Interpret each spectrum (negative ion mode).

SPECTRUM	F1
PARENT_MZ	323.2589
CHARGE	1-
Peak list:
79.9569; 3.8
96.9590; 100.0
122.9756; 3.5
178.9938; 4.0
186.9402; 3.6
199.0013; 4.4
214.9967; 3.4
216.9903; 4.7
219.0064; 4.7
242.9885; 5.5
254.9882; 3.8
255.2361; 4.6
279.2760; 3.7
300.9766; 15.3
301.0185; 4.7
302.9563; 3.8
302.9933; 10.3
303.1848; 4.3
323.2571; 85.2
Best ion formula, uncertain: C20H35O3-. Another ion of the same compound would help confirm this. The spectrum may be mixed. Retention time: 534 s. Energy setting: 40.

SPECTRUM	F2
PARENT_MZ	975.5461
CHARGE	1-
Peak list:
78.9579; 28.9 "O3P-"
82.9795; 3.4
140.0126; 6.4
161.0004; 3.0
196.0397; 9.5
214.9960; 3.0
232.8750; 3.1
279.2332; 95.6 "C15H32FO3-"
300.9687; 9.9
301.0130; 10.9
476.2785; 100.0
619.7636; 3.9
710.0136; 6.6
975.5568; 11.3
A weak lead: PI 36:2, C45H83O13P, [M+CF3COO]-. Another ion of the same compound would help confirm this. Retention time: 539 s. Energy setting: 40.

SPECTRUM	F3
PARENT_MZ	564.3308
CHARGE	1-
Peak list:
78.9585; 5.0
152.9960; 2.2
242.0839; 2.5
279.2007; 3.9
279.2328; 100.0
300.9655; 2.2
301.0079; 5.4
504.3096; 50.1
The ion is C27H51NO9P-. A better scan would help confirm this. Retention time: 538 s. Energy setting: 40.

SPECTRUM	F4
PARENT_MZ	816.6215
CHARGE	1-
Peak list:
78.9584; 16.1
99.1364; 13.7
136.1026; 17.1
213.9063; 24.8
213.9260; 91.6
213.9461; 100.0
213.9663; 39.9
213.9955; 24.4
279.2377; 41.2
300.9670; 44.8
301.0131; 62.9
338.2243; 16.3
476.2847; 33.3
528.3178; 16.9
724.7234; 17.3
Best ion formula, uncertain: C45H86NO11-. Another ion of the same compound would help confirm this. Some main peaks are unassigned, so the spectrum may be mixed. The spectrum may be mixed. Retention time: 542 s. Energy setting: 40.

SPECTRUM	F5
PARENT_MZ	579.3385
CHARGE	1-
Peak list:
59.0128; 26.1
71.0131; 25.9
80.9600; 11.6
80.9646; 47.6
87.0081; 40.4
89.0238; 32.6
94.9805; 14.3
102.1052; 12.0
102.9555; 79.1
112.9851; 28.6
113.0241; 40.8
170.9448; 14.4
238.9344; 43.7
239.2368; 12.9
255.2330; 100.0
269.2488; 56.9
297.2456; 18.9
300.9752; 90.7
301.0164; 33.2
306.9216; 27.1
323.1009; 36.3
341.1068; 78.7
Ion C28H51O12-, likely [M-H]- of C28H52O12; structure open. Retention time: 540 s. Energy setting: 40.

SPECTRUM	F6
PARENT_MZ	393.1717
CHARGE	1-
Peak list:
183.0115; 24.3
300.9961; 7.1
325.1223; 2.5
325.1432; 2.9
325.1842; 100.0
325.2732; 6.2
Best ion formula, uncertain: C19H30NaO5S-. Another ion of the same compound would help confirm this. Retention time: 540 s. Energy setting: 40.

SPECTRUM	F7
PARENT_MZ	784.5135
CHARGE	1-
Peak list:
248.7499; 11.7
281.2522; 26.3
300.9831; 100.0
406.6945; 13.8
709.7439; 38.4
Best ion formula, uncertain: C42H75NO10P-. Some main peaks are unassigned, so the spectrum may be mixed. Retention time: 541 s. Energy setting: 40.

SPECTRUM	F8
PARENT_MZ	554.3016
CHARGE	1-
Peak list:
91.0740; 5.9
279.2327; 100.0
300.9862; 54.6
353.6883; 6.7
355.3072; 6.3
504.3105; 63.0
Best ion formula, uncertain: C26H50ClNO7P-. A better scan would help confirm this. Retention time: 538 s. Energy setting: 40.

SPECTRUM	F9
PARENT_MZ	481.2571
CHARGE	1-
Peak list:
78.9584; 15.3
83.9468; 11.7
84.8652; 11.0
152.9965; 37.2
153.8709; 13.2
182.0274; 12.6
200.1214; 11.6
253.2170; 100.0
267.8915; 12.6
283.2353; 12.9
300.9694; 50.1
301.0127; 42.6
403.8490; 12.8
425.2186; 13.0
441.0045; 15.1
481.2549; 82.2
Best ion formula, uncertain: C22H42O9P-. The spectrum may be mixed. Retention time: 537 s. Energy setting: 40.

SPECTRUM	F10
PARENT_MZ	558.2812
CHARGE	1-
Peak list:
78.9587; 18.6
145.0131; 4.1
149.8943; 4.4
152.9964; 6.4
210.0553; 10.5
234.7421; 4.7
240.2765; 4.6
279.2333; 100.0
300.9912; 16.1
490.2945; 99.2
Best ion formula, uncertain: C25H46NNaO9P-. Another ion of the same compound would help confirm this. Retention time: 541 s. Energy setting: 40.

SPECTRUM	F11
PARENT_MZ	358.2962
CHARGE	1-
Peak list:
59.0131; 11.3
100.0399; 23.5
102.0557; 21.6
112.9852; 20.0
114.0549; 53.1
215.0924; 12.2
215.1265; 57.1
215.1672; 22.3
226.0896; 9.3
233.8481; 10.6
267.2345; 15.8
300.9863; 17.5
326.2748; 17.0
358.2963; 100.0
Not annotated. The spectrum may be mixed. Retention time: 535 s. Energy setting: 40.

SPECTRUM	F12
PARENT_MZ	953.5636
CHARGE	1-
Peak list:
194.1830; 15.9
206.8632; 15.5
221.2808; 16.1
279.2363; 27.0
300.9640; 44.7
301.0079; 100.0
355.8305; 13.7
356.2090; 15.0 "C15H36NO4P2-"
386.2721; 14.7
476.2860; 19.1
711.3433; 44.5
Probably LPE 18:2, C23H44NO7P, as [2M-H]-. Another ion of the same compound would help confirm this. Retention time: 539 s. Energy setting: 40.

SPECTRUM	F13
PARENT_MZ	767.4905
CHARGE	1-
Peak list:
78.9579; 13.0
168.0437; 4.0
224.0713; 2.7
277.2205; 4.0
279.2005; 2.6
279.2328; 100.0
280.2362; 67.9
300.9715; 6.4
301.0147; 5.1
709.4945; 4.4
The ion is C42H72O10P-. The spectrum may be mixed. Retention time: 536 s. Energy setting: 40.

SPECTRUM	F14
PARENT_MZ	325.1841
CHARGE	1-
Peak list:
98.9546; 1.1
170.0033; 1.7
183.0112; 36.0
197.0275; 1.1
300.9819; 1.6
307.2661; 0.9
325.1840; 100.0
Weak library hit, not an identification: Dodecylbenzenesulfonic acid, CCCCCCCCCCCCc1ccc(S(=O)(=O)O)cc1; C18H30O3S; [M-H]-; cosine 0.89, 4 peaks. Ranked ion formulas (unconfirmed): C18H29O3S- (score 0.36, explains 47%). Retention time: 537 s. Energy setting: 40.

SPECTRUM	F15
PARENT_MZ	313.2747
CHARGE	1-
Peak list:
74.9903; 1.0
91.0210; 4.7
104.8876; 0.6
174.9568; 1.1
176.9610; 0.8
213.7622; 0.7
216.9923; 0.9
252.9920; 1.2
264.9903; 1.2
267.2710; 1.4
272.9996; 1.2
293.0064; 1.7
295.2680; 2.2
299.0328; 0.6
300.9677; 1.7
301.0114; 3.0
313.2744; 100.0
Best ion formula, uncertain: C19H37O3-. A better scan would help confirm this. Retention time: 537 s. Energy setting: 40.

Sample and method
Organism or sample type: Triticum aestivum
Instrument: Thermo Q Exactive HF-X Orbitrap
Strain: Zhengmai 7698
Extract: 80% methanol
Material: grain
Method: negative polarity, C18
Sample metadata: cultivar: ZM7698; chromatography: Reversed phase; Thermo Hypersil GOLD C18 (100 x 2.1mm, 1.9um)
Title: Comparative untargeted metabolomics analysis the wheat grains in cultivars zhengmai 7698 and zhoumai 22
